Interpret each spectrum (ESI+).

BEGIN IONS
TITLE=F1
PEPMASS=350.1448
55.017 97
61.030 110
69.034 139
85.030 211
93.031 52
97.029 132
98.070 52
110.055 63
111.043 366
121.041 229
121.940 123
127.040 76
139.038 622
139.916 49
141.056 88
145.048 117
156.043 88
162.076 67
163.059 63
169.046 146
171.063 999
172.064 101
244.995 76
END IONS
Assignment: Ion formula C14H24NO9+; adduct and structure open. This scan alone may not settle the call. Much of the strong signal is not assigned to this ion. Retention time: 3.3 min.

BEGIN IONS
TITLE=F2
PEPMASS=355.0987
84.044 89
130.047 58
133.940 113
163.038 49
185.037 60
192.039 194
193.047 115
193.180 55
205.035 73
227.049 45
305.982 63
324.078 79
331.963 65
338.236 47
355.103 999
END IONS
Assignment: Neutral losses: C6H10O5 to 193.047. Small ions: 84.044 C4H6NO+. Formula: undetermined. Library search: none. Retention time: 3.3 min.

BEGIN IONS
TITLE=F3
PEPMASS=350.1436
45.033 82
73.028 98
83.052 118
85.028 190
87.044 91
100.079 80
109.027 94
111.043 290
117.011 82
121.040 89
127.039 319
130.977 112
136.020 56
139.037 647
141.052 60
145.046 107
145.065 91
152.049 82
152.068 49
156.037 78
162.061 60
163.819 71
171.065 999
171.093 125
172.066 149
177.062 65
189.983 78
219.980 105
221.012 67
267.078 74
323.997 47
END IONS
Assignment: C14H24NO9+; most likely C14H20O9 as [M+NH4]+. No structure assigned. Retention time: 3.3 min.

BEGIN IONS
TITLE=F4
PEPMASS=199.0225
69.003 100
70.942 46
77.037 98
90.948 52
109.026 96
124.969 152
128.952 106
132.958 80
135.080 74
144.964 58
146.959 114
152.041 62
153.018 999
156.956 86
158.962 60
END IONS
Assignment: C8H7O6+; most likely C8H6O6 as [M+H]+. No structure assigned. This scan alone may not settle the call. Estimated probability 0.86. Retention time: 3.3 min.
Ranked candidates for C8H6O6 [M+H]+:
- 10% O=C(O)C(=O)c1c(O)cc(O)cc1O
- 90% other
Fragment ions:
- 153.018: C7H5O4+ loss of CH2O2

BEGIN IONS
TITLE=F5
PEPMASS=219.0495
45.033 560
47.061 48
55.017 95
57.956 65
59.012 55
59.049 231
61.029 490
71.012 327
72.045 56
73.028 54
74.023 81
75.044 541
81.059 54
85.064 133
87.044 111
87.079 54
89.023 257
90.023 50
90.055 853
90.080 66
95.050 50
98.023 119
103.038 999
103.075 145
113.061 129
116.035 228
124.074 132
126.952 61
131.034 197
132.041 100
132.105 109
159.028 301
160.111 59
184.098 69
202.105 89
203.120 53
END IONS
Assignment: C8H11O7+; most likely C8H10O7 as [M+H]+. No structure assigned. This scan alone may not settle the call. Estimated probability 0.82. Retention time: 3.4 min.
Fragment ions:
- 159.028: C6H7O5+ loss of C2H4O2
- 131.034: C5H7O4+ loss of C3H4O3
- 103.075: C5H11O2+
- 103.038: C4H7O3+
- 95.050: C6H7O+
- 89.023: C3H5O3+
- 87.044: C4H7O2+
- 85.064: C5H9O+
- 75.044: C3H7O2+
- 73.028: C3H5O2+
- 71.012: C3H3O2+
- 61.029: C2H5O2+
- 59.049: C3H7O+
- 59.012: C2H3O2+
- 55.017: C3H3O+
- 45.033: C2H5O+

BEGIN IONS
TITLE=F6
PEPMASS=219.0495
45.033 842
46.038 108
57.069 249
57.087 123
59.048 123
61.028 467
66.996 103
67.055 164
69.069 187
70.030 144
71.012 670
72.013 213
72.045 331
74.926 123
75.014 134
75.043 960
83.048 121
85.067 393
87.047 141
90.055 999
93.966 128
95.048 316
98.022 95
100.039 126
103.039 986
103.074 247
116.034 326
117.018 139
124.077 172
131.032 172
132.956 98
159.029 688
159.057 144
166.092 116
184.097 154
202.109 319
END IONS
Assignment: C8H11O7+; most likely C8H10O7 as [M+H]+. No structure assigned. This scan alone may not settle the call. Estimated probability 0.82. Retention time: 3.4 min.
Fragment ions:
- 159.029: C6H7O5+ loss of C2H4O2
- 117.018: C4H5O4+
- 103.039: C4H7O3+
- 75.043: C3H7O2+
- 71.012: C3H3O2+
- 69.069: C5H9+
- 67.055: C5H7+
- 61.028: C2H5O2+
- 59.048: C3H7O+
- 57.069: C4H9+
- 45.033: C2H5O+

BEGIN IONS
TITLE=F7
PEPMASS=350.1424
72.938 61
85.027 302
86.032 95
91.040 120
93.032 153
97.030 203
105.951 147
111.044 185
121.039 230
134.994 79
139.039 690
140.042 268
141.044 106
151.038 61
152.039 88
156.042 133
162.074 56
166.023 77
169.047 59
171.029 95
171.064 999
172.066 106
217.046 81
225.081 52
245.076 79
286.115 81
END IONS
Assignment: Ion formula C14H24NO9+; adduct and structure open. This scan alone may not settle the call. Retention time: 3.4 min.

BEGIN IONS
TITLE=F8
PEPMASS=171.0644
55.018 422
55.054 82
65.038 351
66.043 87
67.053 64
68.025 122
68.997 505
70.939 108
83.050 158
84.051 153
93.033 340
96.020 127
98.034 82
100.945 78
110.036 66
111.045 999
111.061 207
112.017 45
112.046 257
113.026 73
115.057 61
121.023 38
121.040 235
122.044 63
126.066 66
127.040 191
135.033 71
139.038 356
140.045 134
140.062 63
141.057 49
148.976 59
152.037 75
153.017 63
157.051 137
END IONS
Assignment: C8H11O4+; most likely C8H10O4 as [M+H]+. No structure assigned. This scan alone may not settle the call. Estimated probability 0.76. Retention time: 3.4 min.
Fragment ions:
- 111.045: C6H7O2+ loss of C2H4O2
- 96.020: C5H4O2+•
- 93.033: C6H5O+ loss of C2H6O3
- 83.050: C5H7O+ loss of C3H4O3
- 68.997: C3HO2+
- 65.038: C5H5+
- 55.054: C4H7+
- 55.018: C3H3O+

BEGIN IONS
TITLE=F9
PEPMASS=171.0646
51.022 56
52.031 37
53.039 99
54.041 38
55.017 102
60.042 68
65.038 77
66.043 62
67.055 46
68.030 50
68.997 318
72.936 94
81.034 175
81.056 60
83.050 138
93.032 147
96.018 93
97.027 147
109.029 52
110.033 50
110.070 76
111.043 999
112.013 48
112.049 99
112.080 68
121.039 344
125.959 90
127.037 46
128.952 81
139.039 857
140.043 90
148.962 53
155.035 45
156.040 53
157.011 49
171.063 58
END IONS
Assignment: Ion formula C8H11O4+; adduct and structure open. This scan alone may not settle the call. Retention time: 3.4 min.

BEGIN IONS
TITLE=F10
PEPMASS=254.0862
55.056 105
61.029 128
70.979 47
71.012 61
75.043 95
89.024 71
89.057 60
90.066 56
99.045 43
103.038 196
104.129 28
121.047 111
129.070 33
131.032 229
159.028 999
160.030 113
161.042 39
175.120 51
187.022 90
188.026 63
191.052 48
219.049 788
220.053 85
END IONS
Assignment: Best ion formula, uncertain: C8H16NO8+. This scan alone may not settle the call. Estimated probability 0.84. Retention time: 3.5 min.
Fragment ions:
- 219.049: C8H11O7+ loss of H2O + NH3
- 159.028: C6H7O5+ loss of C2H9NO3
- 103.038: C4H7O3+
- 89.024: C3H5O3+
- 61.029: C2H5O2+

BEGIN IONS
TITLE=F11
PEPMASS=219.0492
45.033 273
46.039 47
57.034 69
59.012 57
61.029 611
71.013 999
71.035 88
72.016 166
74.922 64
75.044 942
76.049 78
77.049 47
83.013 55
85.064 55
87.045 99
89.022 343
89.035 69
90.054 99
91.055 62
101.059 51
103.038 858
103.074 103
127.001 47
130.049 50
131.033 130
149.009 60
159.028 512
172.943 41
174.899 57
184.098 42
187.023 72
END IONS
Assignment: C8H11O7+; most likely C8H10O7 as [M+H]+. No structure assigned. Estimated probability 0.87. Retention time: 3.5 min.
Fragment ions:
- 187.023: C7H7O6+ loss of CH4O
- 159.028: C6H7O5+ loss of C2H4O2
- 149.009: C4H5O6+ loss of C4H6O
- 131.033: C5H7O4+ loss of C3H4O3
- 103.038: C4H7O3+
- 101.059: C5H9O2+
- 89.022: C3H5O3+
- 83.013: C4H3O2+
- 75.044: C3H7O2+
- 71.013: C3H3O2+
- 61.029: C2H5O2+
- 59.012: C2H3O2+
- 57.034: C3H5O+
- 45.033: C2H5O+

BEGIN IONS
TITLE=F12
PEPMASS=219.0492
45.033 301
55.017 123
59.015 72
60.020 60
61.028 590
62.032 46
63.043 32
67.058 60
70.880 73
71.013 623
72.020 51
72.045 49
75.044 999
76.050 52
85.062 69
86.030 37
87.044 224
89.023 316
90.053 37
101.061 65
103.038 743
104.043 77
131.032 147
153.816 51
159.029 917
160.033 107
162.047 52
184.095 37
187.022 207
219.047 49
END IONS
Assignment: C8H11O7+; most likely C8H10O7 as [M+H]+. No structure assigned. Estimated probability 0.88. Retention time: 3.5 min.
Fragment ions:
- 159.029: C6H7O5+ loss of C2H4O2
- 103.038: C4H7O3+
- 89.023: C3H5O3+
- 87.044: C4H7O2+
- 75.044: C3H7O2+
- 71.013: C3H3O2+
- 61.028: C2H5O2+
- 55.017: C3H3O+
- 45.033: C2H5O+

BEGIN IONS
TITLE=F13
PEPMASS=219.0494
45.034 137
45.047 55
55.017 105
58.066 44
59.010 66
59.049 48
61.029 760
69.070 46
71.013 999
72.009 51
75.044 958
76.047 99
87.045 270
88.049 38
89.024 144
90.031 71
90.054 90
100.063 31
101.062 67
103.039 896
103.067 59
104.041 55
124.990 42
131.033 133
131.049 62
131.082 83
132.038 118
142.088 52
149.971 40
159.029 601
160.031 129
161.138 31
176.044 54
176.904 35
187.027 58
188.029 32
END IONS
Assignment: C8H11O7+; most likely C8H10O7 as [M+H]+. No structure assigned. Estimated probability 0.87. Retention time: 3.5 min.
Fragment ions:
- 159.029: C6H7O5+ loss of C2H4O2
- 131.033: C5H7O4+ loss of C3H4O3
- 103.039: C4H7O3+
- 89.024: C3H5O3+
- 87.045: C4H7O2+
- 75.044: C3H7O2+
- 71.013: C3H3O2+
- 69.070: C5H9+
- 61.029: C2H5O2+
- 59.049: C3H7O+
- 55.017: C3H3O+
- 45.034: C2H5O+

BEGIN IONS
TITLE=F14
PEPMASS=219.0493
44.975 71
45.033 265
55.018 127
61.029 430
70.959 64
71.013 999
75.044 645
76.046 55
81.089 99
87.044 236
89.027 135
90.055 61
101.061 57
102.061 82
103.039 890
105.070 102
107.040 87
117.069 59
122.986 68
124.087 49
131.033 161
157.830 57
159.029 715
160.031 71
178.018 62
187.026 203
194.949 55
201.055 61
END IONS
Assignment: C8H11O7+; most likely C8H10O7 as [M+H]+. No structure assigned. Estimated probability 0.87. Retention time: 3.5 min.
Fragment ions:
- 159.029: C6H7O5+ loss of C2H4O2
- 131.033: C5H7O4+ loss of C3H4O3
- 103.039: C4H7O3+
- 87.044: C4H7O2+
- 75.044: C3H7O2+
- 71.013: C3H3O2+
- 61.029: C2H5O2+
- 55.018: C3H3O+
- 45.033: C2H5O+

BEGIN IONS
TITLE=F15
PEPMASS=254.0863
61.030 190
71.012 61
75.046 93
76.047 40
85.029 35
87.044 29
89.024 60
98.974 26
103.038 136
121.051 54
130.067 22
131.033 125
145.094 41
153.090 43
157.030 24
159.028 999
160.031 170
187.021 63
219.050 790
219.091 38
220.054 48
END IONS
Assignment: Best ion formula, uncertain: C8H16NO8+. This scan alone may not settle the call. Estimated probability 0.84. Retention time: 3.5 min.
Fragment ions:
- 219.050: C8H11O7+ loss of H2O + NH3
- 159.028: C6H7O5+ loss of C2H9NO3
- 103.038: C4H7O3+
- 89.024: C3H5O3+
- 71.012: C3H3O2+

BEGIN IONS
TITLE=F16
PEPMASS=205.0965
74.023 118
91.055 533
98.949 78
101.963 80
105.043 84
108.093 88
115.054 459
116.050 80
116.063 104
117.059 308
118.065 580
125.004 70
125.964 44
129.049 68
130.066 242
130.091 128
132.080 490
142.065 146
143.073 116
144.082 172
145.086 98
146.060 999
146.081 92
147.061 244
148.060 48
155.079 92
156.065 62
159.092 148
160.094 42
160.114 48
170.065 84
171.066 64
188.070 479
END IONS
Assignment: Likely Tryptophan, NC(Cc1c[nH]c2ccccc12)C(=O)O (C11H12N2O2, [M+H]+). Class: Indoles and derivatives. Estimated probability 0.82. Retention time: 3.7 min.
Ranked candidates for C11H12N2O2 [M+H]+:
- 82% Tryptophan, NC(Cc1c[nH]c2ccccc12)C(=O)O
- 18% other
Fragment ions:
- 188.070: C11H10NO2+ loss of NH3
- 159.092: C10H11N2+ tryptophan immonium
- 146.060: C9H8NO+ loss of C2H5NO
- 143.073: C10H9N+•
- 142.065: C10H8N+ loss of CH5NO2
- 132.080: C9H10N+ loss of C2H3NO2
- 118.065: C8H8N+ loss of C3H5NO2
- 116.050: C8H6N+ loss of C3H7NO2
- 115.054: C9H7+ loss of C2H6N2O2
- 91.055: C7H7+
- 74.023: C2H4NO2+

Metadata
Acquired on: Bruker Daltonics maXis series
Preparation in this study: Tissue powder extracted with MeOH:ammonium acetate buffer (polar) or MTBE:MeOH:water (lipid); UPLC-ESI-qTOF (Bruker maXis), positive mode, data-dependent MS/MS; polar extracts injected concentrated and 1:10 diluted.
Method: concentrated injection, positive mode
Run type: pooled QC
Study: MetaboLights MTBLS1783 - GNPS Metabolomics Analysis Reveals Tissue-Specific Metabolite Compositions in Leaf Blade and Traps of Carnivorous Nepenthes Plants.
